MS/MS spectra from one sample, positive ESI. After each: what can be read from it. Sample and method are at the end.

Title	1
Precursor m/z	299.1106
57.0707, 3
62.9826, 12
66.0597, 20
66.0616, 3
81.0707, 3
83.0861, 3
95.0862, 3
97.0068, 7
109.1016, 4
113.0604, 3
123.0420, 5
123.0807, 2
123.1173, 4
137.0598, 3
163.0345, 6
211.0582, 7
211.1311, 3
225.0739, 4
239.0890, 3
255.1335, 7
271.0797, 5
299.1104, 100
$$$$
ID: Composition C12H20NaO7+; not identified further. Eluted at 26.6 min. CE 27.5.
Peak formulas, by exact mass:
57.0707 C4H9+
81.0707 C6H9+
83.0861 C6H11+
95.0862 C7H11+
109.1016 C8H13+
113.0604 C6H9O2+
123.0420 C5H8NaO2+
123.0807 C8H11O+
123.1173 C9H15+
137.0598 C8H9O2+
211.0582 C8H12NaO5+ (C4H8O2 lost)
211.1311 C10H20NaO3+ (C2O4 lost)
225.0739 C9H14NaO5+ (C3H6O2 lost)
239.0890 C10H16NaO5+ (C2H4O2 lost)
271.0797 C10H16NaO7+ (C2H4 lost)
299.1104 C12H20NaO7+ (precursor)

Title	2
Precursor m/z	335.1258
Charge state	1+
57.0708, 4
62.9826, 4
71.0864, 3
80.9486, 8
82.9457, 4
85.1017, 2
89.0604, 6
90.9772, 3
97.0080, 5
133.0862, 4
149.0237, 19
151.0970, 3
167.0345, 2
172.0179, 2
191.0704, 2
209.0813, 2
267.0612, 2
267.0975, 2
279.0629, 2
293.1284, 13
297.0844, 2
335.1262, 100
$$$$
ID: Composition C19H20NaO4+; not identified further. This ion alone may not settle the call. Eluted at 26.6 min. CE 27.5.

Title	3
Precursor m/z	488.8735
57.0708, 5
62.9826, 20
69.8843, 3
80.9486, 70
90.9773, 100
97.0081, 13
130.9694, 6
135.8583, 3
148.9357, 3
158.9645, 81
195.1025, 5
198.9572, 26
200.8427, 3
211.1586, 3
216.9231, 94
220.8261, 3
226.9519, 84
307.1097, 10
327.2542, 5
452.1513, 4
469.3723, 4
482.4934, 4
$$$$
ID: Likely inorganic or metal-containing ion. Eluted at 26.6 min. CE 27.5.

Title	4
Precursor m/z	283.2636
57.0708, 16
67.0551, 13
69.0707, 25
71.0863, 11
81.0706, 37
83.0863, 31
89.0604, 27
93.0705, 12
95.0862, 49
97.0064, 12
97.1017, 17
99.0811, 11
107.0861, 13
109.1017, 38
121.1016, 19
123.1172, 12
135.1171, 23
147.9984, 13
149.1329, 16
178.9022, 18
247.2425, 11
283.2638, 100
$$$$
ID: Likely formula C18H34O2 ([M+H]+, ion C18H35O2+). Eluted at 26.6 min. CE 27.5.
Peak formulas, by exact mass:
57.0708 C4H9+
67.0551 C5H7+
69.0707 C5H9+
71.0863 C5H11+
81.0706 C6H9+
83.0863 C6H11+
93.0705 C7H9+
95.0862 C7H11+
97.1017 C7H13+
99.0811 C6H11O+
107.0861 C8H11+
109.1017 C8H13+
121.1016 C9H13+
123.1172 C9H15+
135.1171 C10H15+
149.1329 C11H17+
247.2425 C18H31+ (2 H2O lost)
283.2638 C18H35O2+ (precursor)

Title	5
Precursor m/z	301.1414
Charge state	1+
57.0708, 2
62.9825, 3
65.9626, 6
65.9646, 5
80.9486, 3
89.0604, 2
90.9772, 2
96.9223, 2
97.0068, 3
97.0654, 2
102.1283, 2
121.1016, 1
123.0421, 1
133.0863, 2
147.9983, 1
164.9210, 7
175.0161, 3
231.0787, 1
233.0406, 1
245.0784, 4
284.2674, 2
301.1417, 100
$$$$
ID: Tentative composition C16H22NaO4+. Eluted at 26.7 min. CE 27.5.

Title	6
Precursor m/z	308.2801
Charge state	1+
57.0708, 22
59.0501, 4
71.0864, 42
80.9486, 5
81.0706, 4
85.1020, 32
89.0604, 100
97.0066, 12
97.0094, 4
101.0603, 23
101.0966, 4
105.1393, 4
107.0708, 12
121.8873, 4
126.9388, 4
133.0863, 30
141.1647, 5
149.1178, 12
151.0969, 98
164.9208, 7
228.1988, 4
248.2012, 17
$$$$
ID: [M+NH4]+ of C16H34O4; a weak lead is 2-[2-(2-decoxyethoxy)ethoxy]ethanol, CCCCCCCCCCOCCOCCOCCO or something close to it. Eluted at 26.5 min. CE 27.5.
Ranked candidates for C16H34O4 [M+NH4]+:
2-[2-(2-decoxyethoxy)ethoxy]ethanol, CCCCCCCCCCOCCOCCOCCO: 0.39
2-[2-(2-decan-2-yloxyethoxy)ethoxy]ethanol, CCCCCCCCC(C)OCCOCCOCCO: 0.18
something else: 0.43
Peak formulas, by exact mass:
57.0708 C4H9+
59.0501 C3H7O+
71.0864 C5H11+
81.0706 C6H9+
85.1020 C6H13+
101.0603 C5H9O2+
107.0708 C4H11O3+
141.1647 C10H21+
149.1178 C7H17O3+
151.0969 C6H15O4+

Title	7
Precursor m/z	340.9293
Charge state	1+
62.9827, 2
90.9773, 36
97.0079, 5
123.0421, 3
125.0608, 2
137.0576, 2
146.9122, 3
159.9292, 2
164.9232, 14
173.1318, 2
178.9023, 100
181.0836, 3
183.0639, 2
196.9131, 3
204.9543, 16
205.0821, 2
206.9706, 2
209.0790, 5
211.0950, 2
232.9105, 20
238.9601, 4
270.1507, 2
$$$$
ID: Likely inorganic or metal-containing ion. Eluted at 26.4 min. CE 27.5.

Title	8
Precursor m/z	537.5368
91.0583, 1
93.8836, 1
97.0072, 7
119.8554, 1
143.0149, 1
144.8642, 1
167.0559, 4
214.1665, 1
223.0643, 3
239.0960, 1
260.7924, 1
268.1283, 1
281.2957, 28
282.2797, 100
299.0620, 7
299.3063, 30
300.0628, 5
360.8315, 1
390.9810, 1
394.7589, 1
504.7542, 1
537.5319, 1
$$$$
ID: Likely N-[2-(hexadecanoylamino)ethyl]hexadecanamide, CCCCCCCCCCCCCCCC(=O)NCCNC(=O)CCCCCCCCCCCCCCC or a close isomer (C34H68N2O2, [M+H]+). Eluted at 26.7 min. CE 27.5.
Ranked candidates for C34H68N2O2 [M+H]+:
N-[2-(hexadecanoylamino)ethyl]hexadecanamide, CCCCCCCCCCCCCCCC(=O)NCCNC(=O)CCCCCCCCCCCCCCC: 0.72
2-hexyl-N-[2-(2-hexyldecanoylamino)ethyl]decanamide, CCCCCCCCC(CCCCCC)C(=O)NCCNC(=O)C(CCCCCC)CCCCCCCC: 0.04
something else: 0.24
Peak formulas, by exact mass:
281.2957 C18H37N2+
282.2797 C18H36NO+
299.3063 C18H39N2O+
537.5319 C34H69N2O2+ (precursor)

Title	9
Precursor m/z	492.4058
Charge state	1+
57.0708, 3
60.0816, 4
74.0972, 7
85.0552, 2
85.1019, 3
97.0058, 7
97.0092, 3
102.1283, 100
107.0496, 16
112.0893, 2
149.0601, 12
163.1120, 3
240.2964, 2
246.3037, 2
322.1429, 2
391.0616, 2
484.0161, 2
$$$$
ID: Tentative composition C30H54NO4+. Eluted at 26.5 min. CE 27.5.
Peak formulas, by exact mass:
107.0496 C7H7O+
149.0601 C9H9O2+

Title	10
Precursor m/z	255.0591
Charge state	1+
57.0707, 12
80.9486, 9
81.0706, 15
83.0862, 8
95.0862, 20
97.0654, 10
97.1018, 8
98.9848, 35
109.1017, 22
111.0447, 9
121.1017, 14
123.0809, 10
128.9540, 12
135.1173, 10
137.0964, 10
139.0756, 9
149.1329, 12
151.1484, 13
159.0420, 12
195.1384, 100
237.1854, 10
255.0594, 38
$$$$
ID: Unassigned. The spectrum may be mixed. Eluted at 26.6 min. CE 27.5.

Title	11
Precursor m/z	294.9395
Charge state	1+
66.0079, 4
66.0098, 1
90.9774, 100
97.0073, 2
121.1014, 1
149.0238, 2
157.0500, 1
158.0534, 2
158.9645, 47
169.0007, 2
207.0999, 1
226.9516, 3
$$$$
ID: Likely inorganic or metal-containing ion. Eluted at 26.5 min. CE 27.5.

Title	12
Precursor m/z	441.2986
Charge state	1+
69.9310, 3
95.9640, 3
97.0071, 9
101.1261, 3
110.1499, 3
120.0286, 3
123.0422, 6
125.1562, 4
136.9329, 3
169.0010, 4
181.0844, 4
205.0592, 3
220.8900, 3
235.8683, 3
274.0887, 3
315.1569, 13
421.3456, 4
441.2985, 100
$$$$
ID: Composition C26H42NaO4+; not identified further. This scan alone may not settle the call. Eluted at 26.5 min. CE 27.5.

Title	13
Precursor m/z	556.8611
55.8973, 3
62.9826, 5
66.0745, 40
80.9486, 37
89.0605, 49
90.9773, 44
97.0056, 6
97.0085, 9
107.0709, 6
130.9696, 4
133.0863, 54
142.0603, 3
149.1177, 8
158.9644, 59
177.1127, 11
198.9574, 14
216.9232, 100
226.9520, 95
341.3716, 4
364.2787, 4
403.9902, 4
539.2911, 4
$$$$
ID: Likely inorganic or metal-containing ion. Eluted at 26.4 min. CE 27.5.

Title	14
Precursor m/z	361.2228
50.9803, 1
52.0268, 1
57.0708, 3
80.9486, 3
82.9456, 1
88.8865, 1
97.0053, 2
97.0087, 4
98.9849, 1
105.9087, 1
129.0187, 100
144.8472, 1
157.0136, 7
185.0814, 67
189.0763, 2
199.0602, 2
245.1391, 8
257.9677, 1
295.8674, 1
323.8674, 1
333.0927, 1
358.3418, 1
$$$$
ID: [M+H]+ of C18H32O7, probably Tributyl citrate, CCCCOC(=O)CC(O)(CC(=O)OCCCC)C(=O)OCCCC. Eluted at 26.5 min. CE 27.5.
Ranked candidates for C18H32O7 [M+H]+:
Tributyl citrate, CCCCOC(=O)CC(O)(CC(=O)OCCCC)C(=O)OCCCC: 0.82
tris(2-methylpropyl) 2-hydroxypropane-1,2,3-tricarboxylate, CC(C)COC(=O)CC(O)(CC(=O)OCC(C)C)C(=O)OCC(C)C: 0.05
something else: 0.13
Peak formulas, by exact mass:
129.0187 C5H5O4+
157.0136 C6H5O5+
185.0814 C9H13O4+
245.1391 C12H21O5+ (*C(O)(CC(=O)OCCCC)C(=O)OCCCC)

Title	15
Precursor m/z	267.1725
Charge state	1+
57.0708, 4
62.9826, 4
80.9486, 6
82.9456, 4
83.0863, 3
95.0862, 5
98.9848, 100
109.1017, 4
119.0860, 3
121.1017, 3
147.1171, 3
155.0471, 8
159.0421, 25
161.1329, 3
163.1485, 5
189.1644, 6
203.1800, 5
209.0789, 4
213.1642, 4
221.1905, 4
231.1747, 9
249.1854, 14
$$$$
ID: Likely formula C12H27O4P ([M+H]+, ion C12H28O4P+). This scan alone may not settle the call. The spectrum may be mixed. Eluted at 26.7 min. CE 27.5.
Ranked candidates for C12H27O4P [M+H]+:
Tributyl phosphate, CCCCOP(=O)(OCCCC)OCCCC: 0.32
Triisobutyl phosphate, CC(C)COP(=O)(OCC(C)C)OCC(C)C: 0.10
something else: 0.58
Peak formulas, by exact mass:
57.0708 C4H9+
95.0862 C7H11+
98.9848 H4O4P+
155.0471 C4H12O4P+
163.1485 C12H19+

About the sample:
Organism: Homo sapiens
Acquired on: Thermo Q Exactive Orbitrap
Preparation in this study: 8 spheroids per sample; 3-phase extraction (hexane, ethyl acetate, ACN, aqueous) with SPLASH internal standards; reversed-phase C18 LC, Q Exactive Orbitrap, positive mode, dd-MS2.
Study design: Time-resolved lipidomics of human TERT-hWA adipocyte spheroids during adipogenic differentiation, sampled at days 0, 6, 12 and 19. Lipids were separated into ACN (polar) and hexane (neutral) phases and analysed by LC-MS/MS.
Sample metadata: extract: ACN phase; method: ACN phase; reversed phase C18; positive mode; treatment: adipogenic differentiation cocktail; time: day 19; strain: TERT-hWA; material: Adipocyte spheroids
Title: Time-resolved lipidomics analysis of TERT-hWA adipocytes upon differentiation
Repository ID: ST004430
